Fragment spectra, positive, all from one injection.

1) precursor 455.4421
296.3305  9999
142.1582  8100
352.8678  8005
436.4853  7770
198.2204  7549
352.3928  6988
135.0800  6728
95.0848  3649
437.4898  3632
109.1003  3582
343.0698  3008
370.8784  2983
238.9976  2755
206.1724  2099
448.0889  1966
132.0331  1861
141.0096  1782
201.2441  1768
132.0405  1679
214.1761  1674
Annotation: Ion formula probably C29H59O3+. This scan alone may not settle the call. RT = 3592 s

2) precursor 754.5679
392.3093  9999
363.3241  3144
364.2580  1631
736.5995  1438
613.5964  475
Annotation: Ion formula probably C43H81NO7P+. This scan alone may not settle the call. RT = 3578 s

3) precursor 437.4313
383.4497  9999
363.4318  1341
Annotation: Ion formula probably C29H57O2+. Another ion of the same compound would help confirm this. Much of the strong signal is not assigned to this ion. RT = 3586 s

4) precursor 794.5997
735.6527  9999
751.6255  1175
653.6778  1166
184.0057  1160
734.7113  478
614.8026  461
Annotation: The ion is C46H85NO7P+. This scan alone may not settle the call. Much of the strong signal is not assigned to this ion. RT = 3582 s

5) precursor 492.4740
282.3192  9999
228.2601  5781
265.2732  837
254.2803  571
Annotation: The ion is C32H62NO2+. This scan alone may not settle the call. Much of the strong signal is not assigned to this ion. RT = 3597 s

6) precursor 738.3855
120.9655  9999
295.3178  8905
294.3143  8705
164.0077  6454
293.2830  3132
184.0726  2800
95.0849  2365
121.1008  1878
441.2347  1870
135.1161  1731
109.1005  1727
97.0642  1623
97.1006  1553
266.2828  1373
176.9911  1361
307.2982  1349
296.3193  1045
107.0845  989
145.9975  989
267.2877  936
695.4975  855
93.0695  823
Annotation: Fragments with one fitting formula: 135.1161 C10H15+, 121.1008 C9H13+, 95.0849 C7H11+. No formula scored well. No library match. RT = 3571 s

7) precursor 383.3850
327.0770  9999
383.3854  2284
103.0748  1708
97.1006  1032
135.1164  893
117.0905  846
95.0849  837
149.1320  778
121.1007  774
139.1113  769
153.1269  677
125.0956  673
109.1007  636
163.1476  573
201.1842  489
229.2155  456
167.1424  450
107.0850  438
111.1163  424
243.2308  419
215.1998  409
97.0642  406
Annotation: C25H51O2+; most likely C25H50O2 as [M+H]+. No structure assigned. RT = 3586 s

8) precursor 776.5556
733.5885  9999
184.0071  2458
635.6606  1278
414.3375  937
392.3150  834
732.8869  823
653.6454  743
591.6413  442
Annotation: Ion formula probably C45H79NO7P+. This scan alone may not settle the call. RT = 3576 s

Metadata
Source: Homo sapiens
Mass spectrometer: LTQ Orbitrap Velos
Material: Calu-3 2B4 cells
Time: 18 hours
Method: lipidomics, positive mode
Treatment: MERS-CoV expressing RFP infection
Data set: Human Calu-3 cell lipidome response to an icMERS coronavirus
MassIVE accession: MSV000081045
